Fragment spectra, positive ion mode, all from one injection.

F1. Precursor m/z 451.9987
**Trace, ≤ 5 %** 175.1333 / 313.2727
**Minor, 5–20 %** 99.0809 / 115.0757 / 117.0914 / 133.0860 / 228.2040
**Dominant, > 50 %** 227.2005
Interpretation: Fragments with one fitting formula: 117.0914 C6H13O2+, 115.0757 C6H11O2+, 99.0809 C6H11O+. RT 1809 s.

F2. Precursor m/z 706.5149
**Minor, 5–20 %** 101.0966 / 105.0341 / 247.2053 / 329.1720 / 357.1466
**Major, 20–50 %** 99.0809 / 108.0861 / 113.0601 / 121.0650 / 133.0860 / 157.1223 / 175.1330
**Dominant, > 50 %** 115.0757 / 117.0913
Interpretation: Fragments with one fitting formula: 121.0650 C8H9O+, 117.0913 C6H13O2+, 115.0757 C6H11O2+, 113.0601 C6H9O2+, 101.0966 C6H13O+, 99.0809 C6H11O+. RT 1809 s.

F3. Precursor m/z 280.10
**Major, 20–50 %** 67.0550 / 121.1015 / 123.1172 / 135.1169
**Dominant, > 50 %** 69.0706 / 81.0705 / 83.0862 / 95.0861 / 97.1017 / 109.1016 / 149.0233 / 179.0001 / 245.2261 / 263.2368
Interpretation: Fragments with one fitting formula: 135.1169 C10H15+, 123.1172 C9H15+, 121.1015 C9H13+, 109.1016 C8H13+, 97.1017 C7H13+, 95.0861 C7H11+, 83.0862 C6H11+, 81.0705 C6H9+, 69.0706 C5H9+, 67.0550 C5H7+. RT 1810 s.

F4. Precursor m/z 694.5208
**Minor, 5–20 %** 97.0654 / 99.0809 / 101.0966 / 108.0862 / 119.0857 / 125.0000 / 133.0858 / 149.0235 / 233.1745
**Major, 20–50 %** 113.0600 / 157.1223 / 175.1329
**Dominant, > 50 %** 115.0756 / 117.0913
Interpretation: Fragments with one fitting formula: 119.0857 C9H11+, 117.0913 C6H13O2+, 115.0756 C6H11O2+, 113.0600 C6H9O2+, 101.0966 C6H13O+, 99.0809 C6H11O+, 97.0654 C6H9O+. RT 1810 s.

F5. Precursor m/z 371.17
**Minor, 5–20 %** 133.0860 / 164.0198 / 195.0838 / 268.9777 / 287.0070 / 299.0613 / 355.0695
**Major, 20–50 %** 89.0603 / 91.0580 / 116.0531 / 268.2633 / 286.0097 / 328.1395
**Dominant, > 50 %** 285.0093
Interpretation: Fragments with one fitting formula: 89.0603 C4H9O2+. RT 1810 s.

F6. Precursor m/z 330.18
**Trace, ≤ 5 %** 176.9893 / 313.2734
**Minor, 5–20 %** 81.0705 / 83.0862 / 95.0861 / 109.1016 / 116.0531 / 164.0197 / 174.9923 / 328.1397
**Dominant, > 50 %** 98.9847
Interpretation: Fragments with one fitting formula: 109.1016 C8H13+, 95.0861 C7H11+, 83.0862 C6H11+, 81.0705 C6H9+. RT 1810 s.

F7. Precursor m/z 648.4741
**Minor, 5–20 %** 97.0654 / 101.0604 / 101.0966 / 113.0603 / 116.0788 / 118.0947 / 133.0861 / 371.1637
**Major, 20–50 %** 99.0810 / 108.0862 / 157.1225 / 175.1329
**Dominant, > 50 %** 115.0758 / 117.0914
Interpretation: Fragments with one fitting formula: 117.0914 C6H13O2+, 115.0758 C6H11O2+, 113.0603 C6H9O2+, 101.0966 C6H13O+, 101.0604 C5H9O2+, 99.0810 C6H11O+, 97.0654 C6H9O+. RT 1811 s.

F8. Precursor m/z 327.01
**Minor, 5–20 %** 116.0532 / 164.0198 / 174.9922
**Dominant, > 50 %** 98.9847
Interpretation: Not annotated. RT 1812 s.

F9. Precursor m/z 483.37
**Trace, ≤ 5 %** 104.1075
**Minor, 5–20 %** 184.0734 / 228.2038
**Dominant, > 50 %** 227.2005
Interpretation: Best ion formula, uncertain: C24H52NO8+. The selected precursor is its M+1 isotope peak. RT 1812 s.

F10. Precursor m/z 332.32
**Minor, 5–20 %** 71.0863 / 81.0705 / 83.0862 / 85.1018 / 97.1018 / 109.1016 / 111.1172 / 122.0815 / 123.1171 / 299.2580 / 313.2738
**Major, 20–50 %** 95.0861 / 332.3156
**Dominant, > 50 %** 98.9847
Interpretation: Fragments with one fitting formula: 123.1171 C9H15+, 122.0815 C4H12NO3+, 111.1172 C8H15+, 109.1016 C8H13+, 97.1018 C7H13+, 95.0861 C7H11+, 85.1018 C6H13+, 83.0862 C6H11+, 81.0705 C6H9+, 71.0863 C5H11+. RT 1812 s.

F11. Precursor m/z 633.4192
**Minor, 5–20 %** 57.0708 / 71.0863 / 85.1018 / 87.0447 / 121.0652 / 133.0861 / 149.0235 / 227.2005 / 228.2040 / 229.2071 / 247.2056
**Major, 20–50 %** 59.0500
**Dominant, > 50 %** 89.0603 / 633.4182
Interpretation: Fragments with one fitting formula: 121.0652 C8H9O+, 89.0603 C4H9O2+, 87.0447 C4H7O2+, 85.1018 C6H13+, 71.0863 C5H11+, 59.0500 C3H7O+. RT 1813 s.

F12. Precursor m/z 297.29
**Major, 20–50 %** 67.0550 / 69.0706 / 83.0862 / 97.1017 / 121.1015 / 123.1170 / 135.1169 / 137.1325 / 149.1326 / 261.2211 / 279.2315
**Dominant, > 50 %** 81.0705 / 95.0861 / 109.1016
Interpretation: Fragments with one fitting formula: 137.1325 C10H17+, 123.1170 C9H15+, 109.1016 C8H13+, 97.1017 C7H13+, 95.0861 C7H11+, 83.0862 C6H11+, 81.0705 C6H9+, 69.0706 C5H9+, 67.0550 C5H7+. RT 1814 s.

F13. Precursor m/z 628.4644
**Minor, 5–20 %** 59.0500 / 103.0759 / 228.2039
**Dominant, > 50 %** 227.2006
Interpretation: Fragments with one fitting formula: 103.0759 C5H11O2+, 59.0500 C3H7O+. RT 1814 s.

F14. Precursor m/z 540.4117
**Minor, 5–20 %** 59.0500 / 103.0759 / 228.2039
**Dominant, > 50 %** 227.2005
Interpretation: Fragments with one fitting formula: 103.0759 C5H11O2+, 59.0500 C3H7O+. RT 1814 s.

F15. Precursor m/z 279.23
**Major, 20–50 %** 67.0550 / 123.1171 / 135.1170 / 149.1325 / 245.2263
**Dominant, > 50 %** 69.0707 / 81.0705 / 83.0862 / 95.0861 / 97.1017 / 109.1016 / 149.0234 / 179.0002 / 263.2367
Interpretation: Fragments with one fitting formula: 149.1325 C11H17+, 97.1017 C7H13+, 83.0862 C6H11+, 69.0707 C5H9+, 67.0550 C5H7+. RT 1815 s.

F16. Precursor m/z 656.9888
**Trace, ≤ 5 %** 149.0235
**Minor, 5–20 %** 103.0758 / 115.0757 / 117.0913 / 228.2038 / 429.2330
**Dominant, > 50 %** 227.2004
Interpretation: Fragments with one fitting formula: 117.0913 C6H13O2+, 115.0757 C6H11O2+, 103.0758 C5H11O2+. RT 1817 s.

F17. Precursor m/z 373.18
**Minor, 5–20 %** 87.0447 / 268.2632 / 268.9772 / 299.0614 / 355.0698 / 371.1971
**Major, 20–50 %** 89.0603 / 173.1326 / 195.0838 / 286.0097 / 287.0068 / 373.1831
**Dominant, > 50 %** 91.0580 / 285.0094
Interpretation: Fragments with one fitting formula: 89.0603 C4H9O2+, 87.0447 C4H7O2+. RT 1817 s.

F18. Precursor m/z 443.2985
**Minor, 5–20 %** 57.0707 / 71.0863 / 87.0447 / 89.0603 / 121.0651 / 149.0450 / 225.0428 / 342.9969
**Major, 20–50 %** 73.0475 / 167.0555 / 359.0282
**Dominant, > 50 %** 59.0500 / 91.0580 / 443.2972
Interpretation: Fragments with one fitting formula: 149.0450 C5H9O5+, 121.0651 C8H9O+, 89.0603 C4H9O2+, 87.0447 C4H7O2+, 71.0863 C5H11+, 59.0500 C3H7O+. RT 1818 s.

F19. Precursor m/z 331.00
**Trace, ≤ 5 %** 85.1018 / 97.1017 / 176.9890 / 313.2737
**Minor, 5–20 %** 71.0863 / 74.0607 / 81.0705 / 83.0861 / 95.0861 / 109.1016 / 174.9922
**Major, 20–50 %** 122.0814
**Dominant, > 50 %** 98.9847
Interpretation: Fragments with one fitting formula: 122.0814 C4H12NO3+, 109.1016 C8H13+, 95.0861 C7H11+, 83.0861 C6H11+, 81.0705 C6H9+, 74.0607 C3H8NO+, 71.0863 C5H11+. RT 1819 s.

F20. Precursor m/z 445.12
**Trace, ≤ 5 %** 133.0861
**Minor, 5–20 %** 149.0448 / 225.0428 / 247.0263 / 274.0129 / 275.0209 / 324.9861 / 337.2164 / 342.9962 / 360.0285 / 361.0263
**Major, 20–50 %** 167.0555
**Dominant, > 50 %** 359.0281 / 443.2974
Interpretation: Reads as siloxane background ion. RT 1819 s.

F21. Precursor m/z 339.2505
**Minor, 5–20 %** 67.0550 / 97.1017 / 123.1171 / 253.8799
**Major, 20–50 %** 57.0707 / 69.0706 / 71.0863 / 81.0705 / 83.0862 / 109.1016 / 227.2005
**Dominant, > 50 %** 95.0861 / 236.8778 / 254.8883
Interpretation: Fragments with one fitting formula: 123.1171 C9H15+, 109.1016 C8H13+, 97.1017 C7H13+, 95.0861 C7H11+, 83.0862 C6H11+, 81.0705 C6H9+, 71.0863 C5H11+, 69.0706 C5H9+, 67.0550 C5H7+, 57.0707 C4H9+. RT 1820 s.

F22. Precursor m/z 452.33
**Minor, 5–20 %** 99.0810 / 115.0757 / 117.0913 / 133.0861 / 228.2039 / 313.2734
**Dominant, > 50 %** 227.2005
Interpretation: Fragments with one fitting formula: 117.0913 C6H13O2+, 115.0757 C6H11O2+, 99.0810 C6H11O+. RT 1820 s.

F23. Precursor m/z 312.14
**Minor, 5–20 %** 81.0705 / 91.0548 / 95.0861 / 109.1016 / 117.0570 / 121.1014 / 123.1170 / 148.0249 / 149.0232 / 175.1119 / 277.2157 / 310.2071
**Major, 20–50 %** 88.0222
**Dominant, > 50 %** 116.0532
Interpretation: Fragments with one fitting formula: 123.1170 C9H15+, 121.1014 C9H13+, 109.1016 C8H13+, 95.0861 C7H11+, 91.0548 C7H7+, 81.0705 C6H9+. RT 1821 s.

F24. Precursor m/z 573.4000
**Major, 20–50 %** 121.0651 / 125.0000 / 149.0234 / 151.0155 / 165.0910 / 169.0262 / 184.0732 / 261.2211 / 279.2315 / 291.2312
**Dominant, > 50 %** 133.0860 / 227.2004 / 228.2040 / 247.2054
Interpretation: Fragments with one fitting formula: 121.0651 C8H9O+. RT 1821 s.

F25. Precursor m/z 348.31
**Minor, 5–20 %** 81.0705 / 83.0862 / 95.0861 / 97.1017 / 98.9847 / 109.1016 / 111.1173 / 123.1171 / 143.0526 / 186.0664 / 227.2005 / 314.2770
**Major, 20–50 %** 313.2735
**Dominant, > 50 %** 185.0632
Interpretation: Fragments with one fitting formula: 123.1171 C9H15+, 111.1173 C8H15+, 109.1016 C8H13+, 97.1017 C7H13+, 95.0861 C7H11+, 83.0862 C6H11+, 81.0705 C6H9+. RT 1822 s.

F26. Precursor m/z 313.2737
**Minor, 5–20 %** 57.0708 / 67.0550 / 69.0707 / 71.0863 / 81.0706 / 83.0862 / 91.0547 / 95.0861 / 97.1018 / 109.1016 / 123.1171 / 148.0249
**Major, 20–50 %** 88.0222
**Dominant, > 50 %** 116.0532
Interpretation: Fragments with one fitting formula: 123.1171 C9H15+, 109.1016 C8H13+, 97.1018 C7H13+, 95.0861 C7H11+, 91.0547 C7H7+, 83.0862 C6H11+, 81.0706 C6H9+, 71.0863 C5H11+, 69.0707 C5H9+, 67.0550 C5H7+. RT 1822 s.

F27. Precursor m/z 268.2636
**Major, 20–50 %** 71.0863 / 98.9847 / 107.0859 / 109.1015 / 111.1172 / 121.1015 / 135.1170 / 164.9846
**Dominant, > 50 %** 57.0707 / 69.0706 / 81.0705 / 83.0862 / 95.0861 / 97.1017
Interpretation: Fragments with one fitting formula: 111.1172 C8H15+, 109.1015 C8H13+, 97.1017 C7H13+, 95.0861 C7H11+, 83.0862 C6H11+, 81.0705 C6H9+, 71.0863 C5H11+, 69.0706 C5H9+. RT 1822 s.

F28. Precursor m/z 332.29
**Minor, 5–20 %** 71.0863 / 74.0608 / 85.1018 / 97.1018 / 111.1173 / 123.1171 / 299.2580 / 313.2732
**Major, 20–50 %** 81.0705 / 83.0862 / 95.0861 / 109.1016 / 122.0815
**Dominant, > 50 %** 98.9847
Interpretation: Fragments with one fitting formula: 123.1171 C9H15+, 122.0815 C4H12NO3+, 111.1173 C8H15+, 109.1016 C8H13+, 97.1018 C7H13+, 95.0861 C7H11+, 85.1018 C6H13+, 83.0862 C6H11+, 81.0705 C6H9+, 74.0608 C3H8NO+, 71.0863 C5H11+. RT 1823 s.

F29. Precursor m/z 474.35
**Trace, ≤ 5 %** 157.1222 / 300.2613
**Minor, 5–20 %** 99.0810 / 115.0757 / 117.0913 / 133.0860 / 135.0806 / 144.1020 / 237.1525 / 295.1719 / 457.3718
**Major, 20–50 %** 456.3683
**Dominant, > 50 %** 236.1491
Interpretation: Fragments with one fitting formula: 117.0913 C6H13O2+, 115.0757 C6H11O2+, 99.0810 C6H11O+. RT 1824 s.

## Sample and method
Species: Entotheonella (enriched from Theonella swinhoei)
Mass spectrometer: Q Exactive
Project: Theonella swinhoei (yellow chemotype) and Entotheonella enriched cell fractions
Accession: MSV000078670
